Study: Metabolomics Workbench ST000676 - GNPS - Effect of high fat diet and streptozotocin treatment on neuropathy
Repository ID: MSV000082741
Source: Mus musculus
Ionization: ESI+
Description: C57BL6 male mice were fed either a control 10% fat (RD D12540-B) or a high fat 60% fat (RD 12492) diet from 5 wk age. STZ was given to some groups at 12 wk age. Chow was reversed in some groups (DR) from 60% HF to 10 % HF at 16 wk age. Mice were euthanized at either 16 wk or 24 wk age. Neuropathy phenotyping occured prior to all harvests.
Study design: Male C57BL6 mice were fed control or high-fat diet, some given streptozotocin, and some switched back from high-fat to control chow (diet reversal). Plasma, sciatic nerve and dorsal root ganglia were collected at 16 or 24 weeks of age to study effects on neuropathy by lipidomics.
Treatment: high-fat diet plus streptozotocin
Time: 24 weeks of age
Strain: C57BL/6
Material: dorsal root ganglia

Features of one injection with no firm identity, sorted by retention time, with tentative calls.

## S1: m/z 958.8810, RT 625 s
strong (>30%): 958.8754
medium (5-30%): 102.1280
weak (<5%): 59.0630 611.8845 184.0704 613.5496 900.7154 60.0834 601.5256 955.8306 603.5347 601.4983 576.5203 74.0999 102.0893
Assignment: Composition C61H116NO6+; not identified further. Class: Glycerolipids. A better scan would help confirm this. Estimated probability 0.98.

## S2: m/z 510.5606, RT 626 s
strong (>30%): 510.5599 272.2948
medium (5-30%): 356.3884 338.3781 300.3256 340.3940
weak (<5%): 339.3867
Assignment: Likely formula C34H72NO ([M]+, ion C34H72NO+). Estimated probability 0.77.
Chance of each structure for C34H72NO [M]+: CCCCCCCCCCCCCCCCC[N+](CCO)(CCCC)CCCCCCCCCCC (in silico) (0.14); something else (0.86)
Peak formulas, by exact mass: 272.2948 C17H38NO+; 300.3256 C19H42NO+; 338.3781 C23H48N+; 340.3940 C23H50N+; 356.3884 C23H50NO+; 510.5599 precursor

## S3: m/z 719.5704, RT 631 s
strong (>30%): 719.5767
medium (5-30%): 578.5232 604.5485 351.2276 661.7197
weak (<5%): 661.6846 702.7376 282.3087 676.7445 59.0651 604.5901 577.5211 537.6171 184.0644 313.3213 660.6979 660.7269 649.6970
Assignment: Tentative composition C49H76NaO2+. Another ion of the same compound would help confirm this.

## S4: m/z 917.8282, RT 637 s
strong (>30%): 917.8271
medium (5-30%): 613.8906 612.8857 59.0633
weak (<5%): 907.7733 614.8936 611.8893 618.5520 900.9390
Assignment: Tentative composition C57H109N2O6+. Another ion of the same compound would help confirm this.

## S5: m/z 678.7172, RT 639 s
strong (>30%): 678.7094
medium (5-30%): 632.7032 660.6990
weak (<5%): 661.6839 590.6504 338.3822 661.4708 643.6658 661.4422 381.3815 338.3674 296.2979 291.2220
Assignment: Tentative composition C45H92NO2+. Estimated probability 0.66.
Chance of each structure for C45H91NO2 [M+H]+: 2-[di(henicosyl)amino]propanoic acid, CCCCCCCCCCCCCCCCCCCCCN(CCCCCCCCCCCCCCCCCCCCC)C(C)C(=O)O (0.06); 2-[di(icosyl)amino]pentanoic acid, CCCCCCCCCCCCCCCCCCCCN(CCCCCCCCCCCCCCCCCCCC)C(CCC)C(=O)O (0.04); something else (0.90)
Peak formulas, by exact mass: 632.7032 C44H90N+; 660.6990 C45H90NO+; 661.6839 C45H89O2+; 678.7094 precursor

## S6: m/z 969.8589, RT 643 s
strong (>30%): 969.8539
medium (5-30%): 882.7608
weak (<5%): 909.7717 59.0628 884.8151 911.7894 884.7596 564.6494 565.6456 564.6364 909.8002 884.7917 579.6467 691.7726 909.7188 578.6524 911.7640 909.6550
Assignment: Tentative composition C61H113N2O6+. Another ion of the same compound would help confirm this. Estimated probability 0.87.
Peak formulas, by exact mass: 579.6467 C40H83O+; 691.7726 C48H99O+; 882.7608 C56H100NO6+; 884.7596 C55H100N2O6+•; 884.7917 C60H102NO3+; 909.8002 C58H105N2O5+; 911.7894 C58H105NO6+•; 969.8539 precursor

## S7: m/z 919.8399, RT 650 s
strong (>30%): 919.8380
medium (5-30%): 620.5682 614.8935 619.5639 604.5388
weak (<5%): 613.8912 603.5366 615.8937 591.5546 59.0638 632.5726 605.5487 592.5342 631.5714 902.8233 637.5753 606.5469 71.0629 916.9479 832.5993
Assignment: Tentative composition C57H111N2O6+. Another ion of the same compound would help confirm this.

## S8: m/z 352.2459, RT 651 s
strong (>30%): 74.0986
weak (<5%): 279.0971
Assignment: Tentative composition C20H34NO4+. A better scan would help confirm this.
